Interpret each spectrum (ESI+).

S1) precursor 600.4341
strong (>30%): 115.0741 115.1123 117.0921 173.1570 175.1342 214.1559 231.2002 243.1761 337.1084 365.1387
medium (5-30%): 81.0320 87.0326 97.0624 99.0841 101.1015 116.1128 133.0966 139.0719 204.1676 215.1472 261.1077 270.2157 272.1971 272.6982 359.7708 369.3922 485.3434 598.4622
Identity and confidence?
Low-mass fragments fit 173.1570 C10H21O2+, 133.0966 C5H13N2O2+. RT 8.8 min.

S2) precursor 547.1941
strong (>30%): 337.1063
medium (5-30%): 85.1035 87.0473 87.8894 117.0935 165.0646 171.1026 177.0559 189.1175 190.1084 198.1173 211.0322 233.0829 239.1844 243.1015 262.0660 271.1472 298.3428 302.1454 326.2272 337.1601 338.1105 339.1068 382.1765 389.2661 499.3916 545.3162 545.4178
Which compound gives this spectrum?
Low-mass fragments fit 117.0935 C6H13O2+, 85.1035 C6H13+. RT 7.6 min.

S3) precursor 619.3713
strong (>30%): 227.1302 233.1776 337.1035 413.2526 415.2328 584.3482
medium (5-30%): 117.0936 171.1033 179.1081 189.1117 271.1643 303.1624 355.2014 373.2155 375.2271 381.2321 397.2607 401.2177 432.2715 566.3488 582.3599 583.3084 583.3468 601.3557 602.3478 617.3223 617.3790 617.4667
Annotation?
Neutral losses: NH3 to 602.3478, 2 H2O to 583.3468. Low-mass fragments fit 117.0936 C6H13O2+. RT 5.0 min.

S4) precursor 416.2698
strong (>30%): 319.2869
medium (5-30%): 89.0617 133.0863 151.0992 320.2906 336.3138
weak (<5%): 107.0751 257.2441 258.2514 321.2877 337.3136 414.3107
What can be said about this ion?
Tentatively 2-[2-(2-dodecoxyethoxy)ethoxy]ethyl hydrogen sulfate, CCCCCCCCCCCCOCCOCCOCCOS(=O)(=O)O or a related isomer (C18H38O7S, [M+NH4]+). RT 6.0 min.
Chance of each structure for C18H38O7S [M+NH4]+: 2-[2-(2-dodecoxyethoxy)ethoxy]ethyl hydrogen sulfate, CCCCCCCCCCCCOCCOCCOCCOS(=O)(=O)O (61%); not listed (39%)
Assigned peaks: m/z 89.0617 C4H9O2+; m/z 133.0863 C6H13O3+; m/z 151.0992 C6H15O4+; m/z 319.2869 C18H39O4+ (H3NO3S lost)

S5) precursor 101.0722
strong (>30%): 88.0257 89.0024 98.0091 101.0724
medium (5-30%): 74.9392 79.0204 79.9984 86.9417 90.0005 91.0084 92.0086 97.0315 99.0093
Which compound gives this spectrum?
Best ion formula, uncertain: C4H9N2O+. This spectrum alone may not be enough to confirm it. Some main peaks are unassigned, so the spectrum may be mixed. RT 10.0 min.

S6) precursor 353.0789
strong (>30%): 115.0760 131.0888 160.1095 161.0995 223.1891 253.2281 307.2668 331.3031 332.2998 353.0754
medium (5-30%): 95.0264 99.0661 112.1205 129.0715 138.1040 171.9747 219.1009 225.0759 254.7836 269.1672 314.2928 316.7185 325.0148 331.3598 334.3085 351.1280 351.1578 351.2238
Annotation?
Low-mass fragments fit 129.0715 C10H9+, 99.0661 C3H7N4+. RT 7.6 min.

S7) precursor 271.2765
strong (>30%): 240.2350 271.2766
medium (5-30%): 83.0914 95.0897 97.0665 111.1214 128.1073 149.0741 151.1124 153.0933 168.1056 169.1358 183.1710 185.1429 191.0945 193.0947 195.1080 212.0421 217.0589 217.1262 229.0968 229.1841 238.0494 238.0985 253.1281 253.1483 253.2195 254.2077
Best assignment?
Best ion formula, uncertain: C16H35N2O+. A better scan would help confirm this. Some main peaks are unassigned, so the spectrum may be mixed. RT 4.7 min.

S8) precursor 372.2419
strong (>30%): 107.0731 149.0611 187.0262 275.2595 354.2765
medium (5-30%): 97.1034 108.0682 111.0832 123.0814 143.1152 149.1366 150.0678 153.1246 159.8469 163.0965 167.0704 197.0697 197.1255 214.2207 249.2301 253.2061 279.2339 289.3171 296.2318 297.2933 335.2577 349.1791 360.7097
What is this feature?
Low-mass fragments fit 97.1034 C7H13+. RT 6.0 min.

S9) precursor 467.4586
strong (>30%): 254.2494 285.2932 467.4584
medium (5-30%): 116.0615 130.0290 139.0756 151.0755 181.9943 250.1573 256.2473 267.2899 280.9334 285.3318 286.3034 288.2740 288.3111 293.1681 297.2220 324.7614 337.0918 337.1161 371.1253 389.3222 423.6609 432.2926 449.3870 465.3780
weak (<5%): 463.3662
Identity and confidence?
Formula candidates: C29H59N2O2+ (47% of fragment height). RT 8.7 min.

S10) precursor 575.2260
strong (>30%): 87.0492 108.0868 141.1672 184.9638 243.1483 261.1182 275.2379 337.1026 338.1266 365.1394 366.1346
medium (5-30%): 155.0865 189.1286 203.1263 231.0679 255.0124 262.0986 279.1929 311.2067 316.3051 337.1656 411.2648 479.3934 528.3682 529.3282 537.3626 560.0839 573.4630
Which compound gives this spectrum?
Best ion formula, uncertain: C31H36NaO9+. A better scan would help confirm this. RT 7.9 min.

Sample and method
Sample origin: Homo sapiens
Instrument: maXis
Preparation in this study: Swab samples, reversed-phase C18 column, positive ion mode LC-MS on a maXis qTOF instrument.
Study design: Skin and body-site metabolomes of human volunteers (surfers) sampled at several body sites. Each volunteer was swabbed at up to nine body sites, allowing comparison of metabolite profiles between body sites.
Method: C18 column, positive mode, maXis
Material: skin swab, hand
Dataset: Surferbiome Morocco
Accession: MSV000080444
